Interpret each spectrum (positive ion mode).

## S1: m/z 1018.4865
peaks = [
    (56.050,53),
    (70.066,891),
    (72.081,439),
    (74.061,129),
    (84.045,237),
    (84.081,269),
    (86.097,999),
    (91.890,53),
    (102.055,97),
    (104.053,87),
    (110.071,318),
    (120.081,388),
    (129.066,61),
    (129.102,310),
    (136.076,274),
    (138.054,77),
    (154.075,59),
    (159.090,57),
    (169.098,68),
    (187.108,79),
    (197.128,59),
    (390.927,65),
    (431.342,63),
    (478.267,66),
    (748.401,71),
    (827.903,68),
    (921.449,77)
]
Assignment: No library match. No formula scored well. By mass alone: 136.076 C8H10NO+, 129.102 C6H13N2O+, 129.066 C5H9N2O2+, 120.081 C8H10N+, 110.071 C5H8N3+, 102.055 C4H8NO2+, 86.097 C5H12N+, 84.081 C5H10N+, 84.045 C4H6NO+, 74.061 C3H8NO+, 72.081 C4H10N+, 70.066 C4H8N+, 56.050 C3H6N+. tR 3.6 min.

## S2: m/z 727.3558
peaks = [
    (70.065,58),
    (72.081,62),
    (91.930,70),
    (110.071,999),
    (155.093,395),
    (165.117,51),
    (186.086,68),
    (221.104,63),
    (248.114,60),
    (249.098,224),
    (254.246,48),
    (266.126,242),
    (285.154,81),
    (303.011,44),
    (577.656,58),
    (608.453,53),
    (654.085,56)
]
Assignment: Likely formula C30H50N10O9S ([M+H]+, ion C30H51N10O9S+). tR 1.5 min.
Assigned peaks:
  m/z 70.065 C4H8N+
  m/z 72.081 C4H10N+
  m/z 110.071 C5H8N3+
  m/z 155.093 C6H11N4O+
  m/z 165.117 C5H17N4S+
  m/z 266.126 C11H16N5O3+

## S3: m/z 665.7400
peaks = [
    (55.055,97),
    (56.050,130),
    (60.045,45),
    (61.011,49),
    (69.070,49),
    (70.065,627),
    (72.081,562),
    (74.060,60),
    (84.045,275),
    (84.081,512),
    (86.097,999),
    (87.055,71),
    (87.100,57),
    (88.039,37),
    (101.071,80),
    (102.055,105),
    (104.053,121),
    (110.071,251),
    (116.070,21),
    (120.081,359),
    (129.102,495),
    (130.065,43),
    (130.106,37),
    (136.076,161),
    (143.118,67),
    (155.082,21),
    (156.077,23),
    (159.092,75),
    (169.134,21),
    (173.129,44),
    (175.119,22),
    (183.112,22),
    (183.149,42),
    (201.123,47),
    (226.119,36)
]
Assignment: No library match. No formula scored well. By mass alone: 159.092 C10H11N2+, 143.118 C7H15N2O+, 136.076 C8H10NO+, 129.102 C6H13N2O+, 120.081 C8H10N+, 110.071 C5H8N3+, 102.055 C4H8NO2+, 101.071 C4H9N2O+, 87.055 C3H7N2O+, 86.097 C5H12N+, 84.081 C5H10N+, 84.045 C4H6NO+, 74.060 C3H8NO+, 72.081 C4H10N+, 70.065 C4H8N+, 56.050 C3H6N+, 55.055 C4H7+. tR 3.9 min.

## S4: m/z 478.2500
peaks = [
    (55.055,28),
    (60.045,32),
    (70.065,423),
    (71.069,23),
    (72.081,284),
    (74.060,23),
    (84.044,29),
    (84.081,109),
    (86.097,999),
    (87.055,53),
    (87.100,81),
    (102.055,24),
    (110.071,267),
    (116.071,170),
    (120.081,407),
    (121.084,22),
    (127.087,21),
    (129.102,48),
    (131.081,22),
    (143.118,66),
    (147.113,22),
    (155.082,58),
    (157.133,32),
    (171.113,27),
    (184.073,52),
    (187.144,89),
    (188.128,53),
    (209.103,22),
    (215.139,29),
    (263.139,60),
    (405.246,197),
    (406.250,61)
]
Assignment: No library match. Tentative formulas, best first: C19H36N5O9+, score 0.09. By mass alone: 155.082 C7H11N2O2+, 143.118 C7H15N2O+, 120.081 C8H10N+, 116.071 C5H10NO2+, 110.071 C5H8N3+, 87.055 C3H7N2O+, 86.097 C5H12N+, 84.081 C5H10N+, 72.081 C4H10N+, 70.065 C4H8N+. tR 3.7 min.

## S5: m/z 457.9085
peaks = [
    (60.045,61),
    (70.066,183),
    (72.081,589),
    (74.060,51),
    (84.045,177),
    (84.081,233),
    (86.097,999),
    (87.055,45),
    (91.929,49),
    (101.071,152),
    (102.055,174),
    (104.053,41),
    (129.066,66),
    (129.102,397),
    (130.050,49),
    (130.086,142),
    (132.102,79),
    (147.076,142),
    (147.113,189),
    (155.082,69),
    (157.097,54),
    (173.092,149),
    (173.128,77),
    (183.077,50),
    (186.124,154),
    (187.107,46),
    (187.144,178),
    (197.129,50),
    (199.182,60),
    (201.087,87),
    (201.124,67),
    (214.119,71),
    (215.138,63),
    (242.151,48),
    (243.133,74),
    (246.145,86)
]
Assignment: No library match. No formula scored well. By mass alone: 173.092 C7H13N2O3+, 157.097 C7H13N2O2+, 155.082 C7H11N2O2+, 147.113 C6H15N2O2+, 147.076 C5H11N2O3+, 132.102 C6H14NO2+, 130.086 C6H12NO2+, 129.102 C6H13N2O+, 129.066 C5H9N2O2+, 102.055 C4H8NO2+, 101.071 C4H9N2O+, 86.097 C5H12N+, 84.081 C5H10N+, 84.045 C4H6NO+, 74.060 C3H8NO+, 72.081 C4H10N+, 70.066 C4H8N+, 60.045 C2H6NO+. tR 1.3 min.

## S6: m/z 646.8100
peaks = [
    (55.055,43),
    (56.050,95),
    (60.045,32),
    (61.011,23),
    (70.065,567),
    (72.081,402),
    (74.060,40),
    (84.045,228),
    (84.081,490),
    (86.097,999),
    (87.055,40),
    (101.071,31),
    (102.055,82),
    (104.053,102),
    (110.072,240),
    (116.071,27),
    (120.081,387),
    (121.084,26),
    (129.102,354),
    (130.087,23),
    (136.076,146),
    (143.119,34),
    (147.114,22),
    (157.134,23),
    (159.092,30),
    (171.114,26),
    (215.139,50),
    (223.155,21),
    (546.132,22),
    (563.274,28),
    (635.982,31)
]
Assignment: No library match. No formula scored well. By mass alone: 136.076 C8H10NO+, 129.102 C6H13N2O+, 120.081 C8H10N+, 110.072 C5H8N3+, 102.055 C4H8NO2+, 86.097 C5H12N+, 84.081 C5H10N+, 84.045 C4H6NO+, 72.081 C4H10N+, 70.065 C4H8N+, 56.050 C3H6N+. tR 4.3 min.

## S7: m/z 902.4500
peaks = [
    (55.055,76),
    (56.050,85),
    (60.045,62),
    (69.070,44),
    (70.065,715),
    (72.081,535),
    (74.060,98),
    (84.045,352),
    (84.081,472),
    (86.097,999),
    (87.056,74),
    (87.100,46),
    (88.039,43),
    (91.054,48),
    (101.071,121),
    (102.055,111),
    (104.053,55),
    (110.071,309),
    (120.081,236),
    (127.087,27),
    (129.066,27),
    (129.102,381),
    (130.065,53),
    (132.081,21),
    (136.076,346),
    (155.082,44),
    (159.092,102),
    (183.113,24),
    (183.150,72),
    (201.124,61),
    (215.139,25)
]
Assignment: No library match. No formula scored well. By mass alone: 159.092 C10H11N2+, 136.076 C8H10NO+, 130.065 C9H8N+, 129.102 C6H13N2O+, 120.081 C8H10N+, 110.071 C5H8N3+, 102.055 C4H8NO2+, 101.071 C4H9N2O+, 87.056 C3H7N2O+, 86.097 C5H12N+, 84.081 C5H10N+, 84.045 C4H6NO+, 74.060 C3H8NO+, 72.081 C4H10N+, 70.065 C4H8N+, 60.045 C2H6NO+, 56.050 C3H6N+, 55.055 C4H7+. tR 4.2 min.

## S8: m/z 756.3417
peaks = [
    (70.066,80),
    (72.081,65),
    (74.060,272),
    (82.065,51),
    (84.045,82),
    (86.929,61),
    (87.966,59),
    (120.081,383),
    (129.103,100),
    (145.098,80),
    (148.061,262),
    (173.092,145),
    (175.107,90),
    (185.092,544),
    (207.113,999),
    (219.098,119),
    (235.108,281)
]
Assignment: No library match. No formula scored well. By mass alone: 173.092 C7H13N2O3+, 148.061 C5H10NO4+, 145.098 C6H13N2O2+, 129.103 C6H13N2O+, 120.081 C8H10N+, 84.045 C4H6NO+, 82.065 C5H8N+, 74.060 C3H8NO+, 72.081 C4H10N+, 70.066 C4H8N+. tR 2.0 min.

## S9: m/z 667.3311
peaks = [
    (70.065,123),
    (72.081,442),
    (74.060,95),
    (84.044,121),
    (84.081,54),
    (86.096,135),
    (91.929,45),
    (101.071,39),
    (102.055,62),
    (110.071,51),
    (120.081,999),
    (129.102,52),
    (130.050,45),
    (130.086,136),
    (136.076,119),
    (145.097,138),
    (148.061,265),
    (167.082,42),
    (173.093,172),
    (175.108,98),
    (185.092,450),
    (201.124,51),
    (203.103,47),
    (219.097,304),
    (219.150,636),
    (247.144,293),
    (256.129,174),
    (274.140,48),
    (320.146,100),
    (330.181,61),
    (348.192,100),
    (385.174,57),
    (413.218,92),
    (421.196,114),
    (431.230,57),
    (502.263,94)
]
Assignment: Likely formula C30H46N6O11 ([M+H]+, ion C30H47N6O11+). tR 2.1 min.
Chance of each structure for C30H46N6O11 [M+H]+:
  CC(NC(=O)C(NC(=O)C(NC(=O)C(NC(=O)C(N)Cc1ccccc1)C(C)C)C(C)O)C(C)O)C(=O)NC(CCC(=O)O)C(=O)O (in silico): 17%
  something else: 83%
Assigned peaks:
  m/z 70.065 C4H8N+
  m/z 72.081 C4H10N+
  m/z 74.060 C3H8NO+
  m/z 84.044 C4H6NO+
  m/z 84.081 C5H10N+
  m/z 86.096 C5H12N+
  m/z 102.055 C4H8NO2+
  m/z 110.071 C5H8N3+
  m/z 120.081 C8H10N+
  m/z 129.102 C6H13N2O+
  m/z 130.050 C5H8NO3+
  m/z 130.086 C6H12NO2+
  m/z 136.076 C8H10NO+
  m/z 145.097 C6H13N2O2+
  m/z 148.061 C5H10NO4+
  m/z 167.082 C8H11N2O2+
  m/z 173.093 C7H13N2O3+
  m/z 175.108 C7H15N2O3+
  m/z 185.092 C8H13N2O3+
  m/z 201.124 C9H17N2O3+
  m/z 203.103 C8H15N2O4+
  m/z 219.097 C8H15N2O5+
  m/z 219.150 C13H19N2O+
  m/z 247.144 C14H19N2O2+
  m/z 256.129 C11H18N3O4+
  m/z 274.140 C11H20N3O5+
  m/z 320.146 C12H22N3O7+
  m/z 330.181 C18H24N3O3+
  m/z 348.192 C18H26N3O4+
  m/z 421.196 C21H29N2O7+
  m/z 431.230 C22H31N4O5+

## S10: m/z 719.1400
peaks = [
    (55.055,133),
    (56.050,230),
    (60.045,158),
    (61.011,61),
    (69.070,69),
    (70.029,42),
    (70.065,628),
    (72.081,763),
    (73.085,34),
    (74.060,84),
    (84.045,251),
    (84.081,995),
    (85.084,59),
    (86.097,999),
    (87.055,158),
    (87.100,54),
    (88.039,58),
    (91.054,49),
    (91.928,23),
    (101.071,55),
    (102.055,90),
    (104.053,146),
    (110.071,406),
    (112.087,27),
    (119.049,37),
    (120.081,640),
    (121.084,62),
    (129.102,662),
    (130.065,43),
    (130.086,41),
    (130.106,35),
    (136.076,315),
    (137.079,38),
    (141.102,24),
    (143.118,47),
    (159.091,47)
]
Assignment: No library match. No formula scored well. By mass alone: 136.076 C8H10NO+, 129.102 C6H13N2O+, 120.081 C8H10N+, 110.071 C5H8N3+, 102.055 C4H8NO2+, 101.071 C4H9N2O+, 88.039 C3H6NO2+, 87.055 C3H7N2O+, 86.097 C5H12N+, 84.081 C5H10N+, 84.045 C4H6NO+, 74.060 C3H8NO+, 72.081 C4H10N+, 70.065 C4H8N+, 69.070 C5H9+, 60.045 C2H6NO+, 56.050 C3H6N+, 55.055 C4H7+. tR 4.4 min.

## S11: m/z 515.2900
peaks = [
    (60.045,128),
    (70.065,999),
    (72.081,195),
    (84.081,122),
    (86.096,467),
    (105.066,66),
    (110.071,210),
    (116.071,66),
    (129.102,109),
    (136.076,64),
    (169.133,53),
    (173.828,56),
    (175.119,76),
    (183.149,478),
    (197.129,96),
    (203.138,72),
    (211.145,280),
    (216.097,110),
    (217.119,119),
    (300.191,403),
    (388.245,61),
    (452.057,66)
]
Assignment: Ion formula probably C23H40N5O8+. What was isolated is the M+1 isotope of that ion. tR 0.9 min.

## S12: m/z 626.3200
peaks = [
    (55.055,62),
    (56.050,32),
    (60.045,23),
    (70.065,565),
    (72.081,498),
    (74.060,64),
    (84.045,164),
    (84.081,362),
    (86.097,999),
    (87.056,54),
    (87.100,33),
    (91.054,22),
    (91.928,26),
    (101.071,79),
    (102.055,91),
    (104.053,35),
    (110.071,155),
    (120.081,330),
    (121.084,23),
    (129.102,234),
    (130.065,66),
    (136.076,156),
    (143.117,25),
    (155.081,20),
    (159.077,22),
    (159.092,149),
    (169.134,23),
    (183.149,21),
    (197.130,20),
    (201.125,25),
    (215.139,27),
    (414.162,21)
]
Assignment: Ion formula probably C32H44N5O8+. This ion alone may not settle the call. tR 3.9 min.
Assigned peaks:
  m/z 55.055 C4H7+
  m/z 70.065 C4H8N+
  m/z 72.081 C4H10N+
  m/z 74.060 C3H8NO+
  m/z 84.045 C4H6NO+
  m/z 84.081 C5H10N+
  m/z 86.097 C5H12N+
  m/z 87.056 C3H7N2O+
  m/z 101.071 C4H9N2O+
  m/z 102.055 C4H8NO2+
  m/z 110.071 C5H8N3+
  m/z 120.081 C8H10N+
  m/z 129.102 C6H13N2O+
  m/z 130.065 C9H8N+
  m/z 136.076 C8H10NO+
  m/z 159.092 C10H11N2+

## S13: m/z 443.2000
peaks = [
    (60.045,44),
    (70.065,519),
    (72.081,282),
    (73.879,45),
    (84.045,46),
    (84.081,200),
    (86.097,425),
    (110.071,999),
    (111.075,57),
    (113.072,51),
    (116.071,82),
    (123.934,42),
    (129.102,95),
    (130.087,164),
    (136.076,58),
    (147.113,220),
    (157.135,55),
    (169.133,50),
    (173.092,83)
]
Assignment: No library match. Tentative formulas, best first: C19H28N6NaO5+, score 0.48. By mass alone: 173.092 C7H13N2O3+, 147.113 C6H15N2O2+, 136.076 C8H10NO+, 130.087 C6H12NO2+, 129.102 C6H13N2O+, 116.071 C5H10NO2+, 113.072 C5H9N2O+, 110.071 C5H8N3+, 86.097 C5H12N+, 84.081 C5H10N+, 72.081 C4H10N+, 70.065 C4H8N+. tR 0.8 min.

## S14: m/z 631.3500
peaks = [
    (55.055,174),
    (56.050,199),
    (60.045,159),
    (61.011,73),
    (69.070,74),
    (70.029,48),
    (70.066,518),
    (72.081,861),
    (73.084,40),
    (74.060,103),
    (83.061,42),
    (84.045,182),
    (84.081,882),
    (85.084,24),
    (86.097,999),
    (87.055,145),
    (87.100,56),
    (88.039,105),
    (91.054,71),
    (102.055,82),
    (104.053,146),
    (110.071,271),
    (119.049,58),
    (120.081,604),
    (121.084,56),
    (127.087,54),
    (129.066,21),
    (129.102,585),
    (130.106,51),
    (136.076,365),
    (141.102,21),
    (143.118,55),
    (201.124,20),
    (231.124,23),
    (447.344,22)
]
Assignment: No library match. No formula scored well. By mass alone: 143.118 C7H15N2O+, 136.076 C8H10NO+, 129.102 C6H13N2O+, 127.087 C6H11N2O+, 120.081 C8H10N+, 110.071 C5H8N3+, 102.055 C4H8NO2+, 91.054 C7H7+, 88.039 C3H6NO2+, 87.055 C3H7N2O+, 86.097 C5H12N+, 84.081 C5H10N+, 84.045 C4H6NO+, 74.060 C3H8NO+, 72.081 C4H10N+, 70.066 C4H8N+, 69.070 C5H9+, 60.045 C2H6NO+, 56.050 C3H6N+, 55.055 C4H7+. tR 4.3 min.

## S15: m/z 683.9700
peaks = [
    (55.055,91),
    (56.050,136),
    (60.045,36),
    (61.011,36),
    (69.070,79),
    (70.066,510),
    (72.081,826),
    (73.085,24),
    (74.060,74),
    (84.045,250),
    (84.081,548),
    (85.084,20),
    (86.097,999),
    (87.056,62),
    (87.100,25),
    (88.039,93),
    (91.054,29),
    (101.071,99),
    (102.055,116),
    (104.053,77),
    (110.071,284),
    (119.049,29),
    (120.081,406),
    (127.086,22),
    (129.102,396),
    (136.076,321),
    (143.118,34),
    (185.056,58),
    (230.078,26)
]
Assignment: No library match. No formula scored well. By mass alone: 136.076 C8H10NO+, 129.102 C6H13N2O+, 120.081 C8H10N+, 110.071 C5H8N3+, 102.055 C4H8NO2+, 101.071 C4H9N2O+, 88.039 C3H6NO2+, 87.056 C3H7N2O+, 86.097 C5H12N+, 84.081 C5H10N+, 84.045 C4H6NO+, 74.060 C3H8NO+, 72.081 C4H10N+, 70.066 C4H8N+, 69.070 C5H9+, 56.050 C3H6N+, 55.055 C4H7+. tR 4.3 min.

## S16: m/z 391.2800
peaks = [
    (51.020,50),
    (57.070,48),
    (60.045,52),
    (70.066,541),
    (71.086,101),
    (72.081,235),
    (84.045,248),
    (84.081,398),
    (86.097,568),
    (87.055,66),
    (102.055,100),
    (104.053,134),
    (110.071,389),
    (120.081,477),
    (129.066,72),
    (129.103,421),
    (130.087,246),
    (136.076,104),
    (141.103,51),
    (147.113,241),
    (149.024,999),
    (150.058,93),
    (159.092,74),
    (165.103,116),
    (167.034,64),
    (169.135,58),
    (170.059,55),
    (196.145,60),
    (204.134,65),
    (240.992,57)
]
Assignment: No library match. No formula scored well. By mass alone: 165.103 C9H13N2O+, 159.092 C10H11N2+, 141.103 C7H13N2O+, 136.076 C8H10NO+, 130.087 C6H12NO2+, 129.103 C6H13N2O+, 129.066 C5H9N2O2+, 120.081 C8H10N+, 110.071 C5H8N3+, 102.055 C4H8NO2+, 87.055 C3H7N2O+, 86.097 C5H12N+, 84.081 C5H10N+, 84.045 C4H6NO+, 72.081 C4H10N+, 71.086 C5H11+, 70.066 C4H8N+, 60.045 C2H6NO+. tR 1.8 min.

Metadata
Organism: Mus musculus
Acquired on: Q Exactive
Material: caecum
Extract: methanol-water (1:1)
Method: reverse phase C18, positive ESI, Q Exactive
Title: ABX 3D Mouse Plates 1-16
